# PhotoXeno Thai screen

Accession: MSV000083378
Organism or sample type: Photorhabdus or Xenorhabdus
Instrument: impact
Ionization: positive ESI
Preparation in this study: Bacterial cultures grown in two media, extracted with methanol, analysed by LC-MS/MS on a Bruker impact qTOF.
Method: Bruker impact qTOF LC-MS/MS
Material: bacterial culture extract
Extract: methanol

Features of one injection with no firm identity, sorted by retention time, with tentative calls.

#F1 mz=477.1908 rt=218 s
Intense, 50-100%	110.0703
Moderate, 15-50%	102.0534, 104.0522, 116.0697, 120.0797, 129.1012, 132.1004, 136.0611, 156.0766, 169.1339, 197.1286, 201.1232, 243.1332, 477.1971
Ion C20H30N4NaO8+, likely [M+Na]+ of C20H30N4O8; structure open. This ion alone may not settle the call.
Fragment ions: 102.0534 C4H8NO2+ | 110.0703 C5H8N3+ | 116.0697 C5H10NO2+ | 129.1012 C6H13N2O+ | 132.1004 C6H14NO2+ | 136.0611 C4H10NO4+ | 169.1339 C9H17N2O+ | 477.1971 precursor

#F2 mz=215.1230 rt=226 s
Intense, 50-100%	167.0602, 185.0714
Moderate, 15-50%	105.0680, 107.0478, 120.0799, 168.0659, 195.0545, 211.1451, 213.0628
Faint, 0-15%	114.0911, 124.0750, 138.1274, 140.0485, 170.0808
By mass alone: 138.1274 C9H16N+.

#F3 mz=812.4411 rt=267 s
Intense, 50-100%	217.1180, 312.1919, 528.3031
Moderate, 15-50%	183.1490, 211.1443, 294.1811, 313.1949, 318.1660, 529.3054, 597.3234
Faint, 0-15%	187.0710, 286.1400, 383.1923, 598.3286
Ion C36H62N9O12+, likely [M+H]+ of C36H61N9O12; structure open.
Fragment ions: 183.1490 C10H19N2O+ | 211.1443 C11H19N2O2+

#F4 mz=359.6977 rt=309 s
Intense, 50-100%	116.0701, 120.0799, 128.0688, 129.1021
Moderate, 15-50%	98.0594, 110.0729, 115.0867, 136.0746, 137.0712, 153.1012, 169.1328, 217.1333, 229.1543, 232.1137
By mass alone: 116.0701 C5H10NO2+, 115.0867 C5H11N2O+.

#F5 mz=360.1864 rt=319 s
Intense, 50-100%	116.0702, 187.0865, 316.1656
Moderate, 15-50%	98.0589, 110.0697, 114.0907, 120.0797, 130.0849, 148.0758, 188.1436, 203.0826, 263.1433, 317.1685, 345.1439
Reads as metal adduct ion.

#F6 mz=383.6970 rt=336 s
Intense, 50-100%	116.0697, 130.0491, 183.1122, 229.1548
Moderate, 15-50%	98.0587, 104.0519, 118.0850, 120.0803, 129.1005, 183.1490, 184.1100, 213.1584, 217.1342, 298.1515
By mass alone: 118.0850 C5H12NO2+, 116.0697 C5H10NO2+.

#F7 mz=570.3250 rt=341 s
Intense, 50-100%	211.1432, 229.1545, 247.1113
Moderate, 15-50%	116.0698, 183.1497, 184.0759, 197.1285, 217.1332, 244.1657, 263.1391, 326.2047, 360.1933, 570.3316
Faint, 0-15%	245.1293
By mass alone: 116.0698 C5H10NO2+.

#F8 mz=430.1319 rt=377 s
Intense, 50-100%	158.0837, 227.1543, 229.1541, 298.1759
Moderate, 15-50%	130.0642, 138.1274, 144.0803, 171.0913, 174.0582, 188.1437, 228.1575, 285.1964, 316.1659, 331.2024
By mass alone: 138.1274 C9H16N+. Ranked ion formulas (unconfirmed): C22H25ClN3O2S+, score 0.18.
